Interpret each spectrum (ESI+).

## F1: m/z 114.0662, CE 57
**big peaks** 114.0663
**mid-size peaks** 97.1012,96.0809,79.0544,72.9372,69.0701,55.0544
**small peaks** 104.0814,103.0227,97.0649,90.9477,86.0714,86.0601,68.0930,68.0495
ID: Composition C4H8N3O+; not identified further. The spectrum may be mixed. tR 5.5 min.

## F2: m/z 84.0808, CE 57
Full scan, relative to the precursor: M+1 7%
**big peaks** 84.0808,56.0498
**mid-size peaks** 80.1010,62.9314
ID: C5H10N+; most likely C5H9N as [M+H]+. No structure assigned. tR 5.5 min.

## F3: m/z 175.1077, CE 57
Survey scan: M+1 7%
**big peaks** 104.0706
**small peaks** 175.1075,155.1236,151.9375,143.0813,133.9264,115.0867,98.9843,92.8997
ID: [M+H]+ of C7H14N2O3; a weak lead is methyl (2S)-2-[[(2S)-2-aminopropanoyl]amino]propanoate, COC(=O)C(C)NC(=O)C(C)N or something close to it. Estimated probability 0.70. tR 5.5 min.
Fragment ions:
- 175.1075: precursor
- 115.0867: C5H11N2O+ loss of C2H4O2
- 104.0706: C4H10NO2+ loss of C3H5NO
Candidates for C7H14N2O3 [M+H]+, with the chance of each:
- 0.70 methyl (2S)-2-[[(2S)-2-aminopropanoyl]amino]propanoate, COC(=O)C(C)NC(=O)C(C)N
- 0.30 not listed

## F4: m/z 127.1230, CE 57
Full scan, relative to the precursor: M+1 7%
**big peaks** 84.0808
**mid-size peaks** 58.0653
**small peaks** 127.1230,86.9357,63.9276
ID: C7H15N2+; most likely C7H14N2 as [M+H]+. No structure assigned. Estimated probability 0.72. tR 5.7 min.
Fragment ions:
- 127.1230: precursor
- 84.0808: C5H10N+ loss of C2H5N
- 58.0653: C3H8N+ loss of C4H7N

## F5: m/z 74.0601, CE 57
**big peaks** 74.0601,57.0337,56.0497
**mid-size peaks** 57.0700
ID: C3H8NO+; most likely C3H7NO as [M+H]+. No structure assigned. Estimated probability 0.92. The spectrum may be mixed. tR 5.8 min.
Fragment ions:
- 74.0601: precursor
- 57.0337: C3H5O+ loss of NH3
- 56.0497: C3H6N+ loss of H2O
Candidates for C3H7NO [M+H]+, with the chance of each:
- 0.32 Aminoacetone, CC(=O)CN
- 0.68 not listed

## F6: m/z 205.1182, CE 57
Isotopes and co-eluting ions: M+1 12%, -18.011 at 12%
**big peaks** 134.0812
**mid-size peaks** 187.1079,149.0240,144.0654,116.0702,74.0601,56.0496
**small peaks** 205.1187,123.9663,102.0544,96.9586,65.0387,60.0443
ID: [M+H]+ of C8H16N2O4; a weak lead is methyl 2-(2-aminopropanoylamino)-3-hydroxybutanoate, COC(=O)C(NC(=O)C(C)N)C(C)O or something close to it. Likely class: Carboxylic acids and derivatives. Estimated probability 0.50. tR 6.0 min.
Fragment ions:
- 205.1187: precursor
- 187.1079: C8H15N2O3+ loss of H2O
- 144.0654: C6H10NO3+ loss of C2H7NO
- 134.0812: C5H12NO3+ loss of C3H5NO
- 116.0702: C5H10NO2+ loss of C3H7NO2
- 102.0544: C4H8NO2+ loss of C4H9NO2
- 74.0601: C3H8NO+ loss of C5H9NO3
- 65.0387: C5H5+ loss of C3H12N2O4
- 60.0443: C2H6NO+ loss of C6H11NO3
- 56.0496: C3H6N+ loss of C5H11NO4
Candidates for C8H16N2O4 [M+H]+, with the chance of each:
- 0.50 methyl 2-(2-aminopropanoylamino)-3-hydroxybutanoate, COC(=O)C(NC(=O)C(C)N)C(C)O
- 0.50 not listed

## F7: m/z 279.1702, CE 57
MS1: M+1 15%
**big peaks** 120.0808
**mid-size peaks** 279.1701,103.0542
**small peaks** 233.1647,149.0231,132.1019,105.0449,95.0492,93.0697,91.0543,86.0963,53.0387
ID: [M+H]+ of C15H22N2O3; a weak lead is 2-[[(2S)-2-amino-3-phenylpropanoyl]amino]hexanoic acid, CCCCC(NC(=O)C(N)Cc1ccccc1)C(=O)O or something close to it. Estimated probability 0.52. tR 5.7 min.
Fragment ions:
- 279.1701: precursor
- 120.0808: C8H10N+ loss of C7H13NO3
- 103.0542: C8H7+ loss of C7H16N2O3
- 95.0492: C6H7O+ loss of C9H16N2O2
- 91.0543: C7H7+ loss of C8H16N2O3

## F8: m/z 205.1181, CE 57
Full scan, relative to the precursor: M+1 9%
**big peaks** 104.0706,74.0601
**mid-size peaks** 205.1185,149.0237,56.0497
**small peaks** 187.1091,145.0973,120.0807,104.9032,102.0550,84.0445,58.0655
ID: Best ion formula, uncertain: C8H17N2O4+. The call may need more than this one scan. Estimated probability 0.73. tR 5.7 min.
Fragment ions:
- 205.1185: precursor
- 104.0706: C4H10NO2+ loss of C4H7NO2
- 84.0445: C4H6NO+ loss of C4H11NO3
- 74.0601: C3H8NO+ loss of C5H9NO3
- 58.0655: C3H8N+ loss of C5H9NO4
- 56.0497: C3H6N+ loss of C5H11NO4
Candidates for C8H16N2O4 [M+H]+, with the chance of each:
- 0.26 N6-Acetyl-5S-hydroxy-lysine, CC(=O)NCC(O)CCC(N)C(=O)O
- 0.74 not listed

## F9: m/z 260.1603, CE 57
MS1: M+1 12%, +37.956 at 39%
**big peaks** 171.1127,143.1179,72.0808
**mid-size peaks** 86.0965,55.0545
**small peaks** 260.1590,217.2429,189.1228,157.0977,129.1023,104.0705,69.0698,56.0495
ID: [M+H]+ of C11H21N3O4; a weak lead is Val-Ala-Ala, CC(NC(=O)C(C)NC(=O)C(N)C(C)C)C(=O)O or something close to it. Likely class: Polypeptides. Estimated probability 0.69. tR 5.7 min.
Fragment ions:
- 260.1590: precursor
- 171.1127: C8H15N2O2+ loss of C3H7NO2
- 143.1179: C7H15N2O+ loss of C4H7NO3
- 129.1023: C6H13N2O+ loss of C5H9NO3
- 86.0965: C5H12N+ loss of C6H10N2O4
- 72.0808: C4H10N+ loss of C7H12N2O4
- 55.0545: C4H7+
Candidates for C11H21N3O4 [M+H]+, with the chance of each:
- 0.69 Val-Ala-Ala, CC(NC(=O)C(C)NC(=O)C(N)C(C)C)C(=O)O
- 0.31 not listed

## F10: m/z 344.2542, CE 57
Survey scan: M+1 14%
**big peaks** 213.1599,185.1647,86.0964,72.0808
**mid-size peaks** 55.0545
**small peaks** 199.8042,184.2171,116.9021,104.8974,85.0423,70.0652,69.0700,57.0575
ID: [M+H]+ of C17H33N3O4; a weak lead is Val-Leu-Ile, CCC(C)C(NC(=O)C(CC(C)C)NC(=O)C(N)C(C)C)C(=O)O or something close to it. Likely class: Polypeptides. Estimated probability 0.51. tR 5.8 min.
Fragment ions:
- 213.1599: C11H21N2O2+ loss of C6H13NO2
- 185.1647: C10H21N2O+ loss of C7H13NO3
- 86.0964: C5H12N+
- 72.0808: C4H10N+
- 70.0652: C4H8N+
- 69.0700: C5H9+
- 55.0545: C4H7+
Candidates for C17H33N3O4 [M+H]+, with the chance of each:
- 0.06 Val-Ile-Ile, CCC(C)C(NC(=O)C(NC(=O)C(N)C(C)C)C(C)CC)C(=O)O
- 0.04 Val-Ile-Leu, CCC(C)C(NC(=O)C(N)C(C)C)C(=O)NC(CC(C)C)C(=O)O
- 0.03 Val-Leu-Ile, CCC(C)C(NC(=O)C(CC(C)C)NC(=O)C(N)C(C)C)C(=O)O
- 0.87 not listed

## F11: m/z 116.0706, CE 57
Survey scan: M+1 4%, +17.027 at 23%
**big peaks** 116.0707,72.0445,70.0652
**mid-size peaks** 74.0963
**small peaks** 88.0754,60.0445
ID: [M+H]+ of C5H9NO2, probably Proline, O=C(O)C1CCCN1. Likely class: Carboxylic acids and derivatives. Estimated probability 0.75. tR 5.6 min.
Fragment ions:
- 116.0707: precursor
- 88.0754: C4H10NO+ loss of CO
- 72.0445: C3H6NO+ loss of C2H4O
- 70.0652: C4H8N+ pyrrolinium (proline/pyrrolidine immonium)
- 60.0445: C2H6NO+ loss of C3H4O
Candidates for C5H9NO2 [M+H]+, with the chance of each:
- 0.75 Proline, O=C(O)C1CCCN1
- 0.25 not listed

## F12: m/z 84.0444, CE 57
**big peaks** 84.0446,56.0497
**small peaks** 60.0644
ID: C4H6NO+; most likely C4H5NO as [M+H]+. No structure assigned. This scan alone may not settle the call. Estimated probability 0.84. The spectrum may be mixed. tR 6.0 min.
Fragment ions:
- 84.0446: precursor
- 56.0497: C3H6N+ loss of CO

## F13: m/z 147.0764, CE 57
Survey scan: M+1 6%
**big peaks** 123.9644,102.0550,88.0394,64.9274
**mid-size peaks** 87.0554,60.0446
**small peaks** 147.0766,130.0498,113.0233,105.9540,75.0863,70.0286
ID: Tentatively Asparagine methyl ester, COC(=O)C(N)CC(N)=O (C5H10N2O3, [M+H]+). Likely class: Carboxylic acids and derivatives. Estimated probability 0.61. tR 6.0 min.
Fragment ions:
- 147.0766: precursor
- 130.0498: C5H8NO3+ loss of NH3
- 102.0550: C4H8NO2+ loss of CH3NO
- 88.0394: C3H6NO2+ loss of C2H5NO
- 87.0554: C3H7N2O+ loss of C2H4O2
- 60.0446: C2H6NO+ loss of C3H5NO2
Candidates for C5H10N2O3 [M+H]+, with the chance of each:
- 0.61 Asparagine methyl ester, COC(=O)C(N)CC(N)=O
- 0.39 not listed

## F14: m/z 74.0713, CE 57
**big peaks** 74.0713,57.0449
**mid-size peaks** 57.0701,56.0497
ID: C2H8N3+; most likely C2H7N3 as [M+H]+. No structure assigned. Estimated probability 0.99. The spectrum may be mixed. tR 5.6 min.
Fragment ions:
- 74.0713: precursor
- 57.0449: C2H5N2+ loss of NH3

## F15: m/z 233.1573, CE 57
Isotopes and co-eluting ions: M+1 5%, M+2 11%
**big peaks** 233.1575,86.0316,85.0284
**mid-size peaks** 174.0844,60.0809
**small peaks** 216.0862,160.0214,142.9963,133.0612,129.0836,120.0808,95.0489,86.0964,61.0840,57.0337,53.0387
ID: Composition C11H22NO4+; not identified further. Likely class: Fatty Acyls. The selected precursor is its M+1 isotope peak. Estimated probability 0.98. tR 5.6 min.

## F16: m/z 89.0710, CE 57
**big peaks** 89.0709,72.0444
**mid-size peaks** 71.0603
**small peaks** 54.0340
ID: C3H9N2O+; most likely C3H8N2O as [M+H]+. No structure assigned. Estimated probability 0.82. tR 6.0 min.
Fragment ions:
- 89.0709: precursor
- 72.0444: C3H6NO+ loss of NH3
- 71.0603: C3H7N2+ loss of H2O
- 54.0340: C3H4N+ loss of H2O + NH3

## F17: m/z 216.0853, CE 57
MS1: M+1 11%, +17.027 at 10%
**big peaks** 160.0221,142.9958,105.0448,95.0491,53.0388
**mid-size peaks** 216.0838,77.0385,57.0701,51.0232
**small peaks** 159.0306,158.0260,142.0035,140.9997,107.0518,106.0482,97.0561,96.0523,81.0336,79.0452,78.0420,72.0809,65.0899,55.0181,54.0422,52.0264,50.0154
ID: Mass differences fit C4H8 to 160.0221. Small ions: 105.0448 C6H5N2+, 95.0491 C6H7O+, 77.0385 C6H5+, 57.0701 C4H9+, 53.0388 C4H5+, 51.0232 C4H3+. tR 5.8 min.

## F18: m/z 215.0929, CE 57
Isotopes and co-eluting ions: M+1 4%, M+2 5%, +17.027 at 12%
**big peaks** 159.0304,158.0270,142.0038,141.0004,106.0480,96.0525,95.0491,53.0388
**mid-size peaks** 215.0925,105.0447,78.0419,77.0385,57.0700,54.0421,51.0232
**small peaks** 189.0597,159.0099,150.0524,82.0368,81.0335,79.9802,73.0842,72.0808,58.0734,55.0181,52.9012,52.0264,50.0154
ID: Mass differences fit C4H8 to 159.0304. Small ions: 105.0447 C6H5N2+, 95.0491 C6H7O+, 77.0385 C6H5+, 57.0700 C4H9+, 53.0388 C4H5+, 51.0232 C4H3+. tR 5.6 min.

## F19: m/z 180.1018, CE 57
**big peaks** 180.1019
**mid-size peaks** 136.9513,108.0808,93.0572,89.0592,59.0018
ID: C10H14NO2+; most likely C10H13NO2 as [M+H]+. No structure assigned. Estimated probability 0.84. The spectrum may be mixed. tR 6.0 min.
Fragment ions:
- 180.1019: precursor
- 108.0808: C7H10N+ loss of C3H4O2
- 93.0572: C6H7N+•
Candidates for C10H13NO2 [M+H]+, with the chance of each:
- 0.07 2-[2-(3-oxopropyl)pyrrol-1-yl]propanal, CC(C=O)n1cccc1CCC=O
- 0.03 ethyl 4-amino-3-methylbenzoate, CCOC(=O)c1ccc(N)c(C)c1
- 0.90 not listed

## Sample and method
Species: Homo sapiens
Mass spectrometer: Thermo Q Exactive HF hybrid Orbitrap
Treatment: mock infection (DMEM only)
Strain: A549
Material: A549 cells
Time: 4 days
Run details: genotype: Human
Title: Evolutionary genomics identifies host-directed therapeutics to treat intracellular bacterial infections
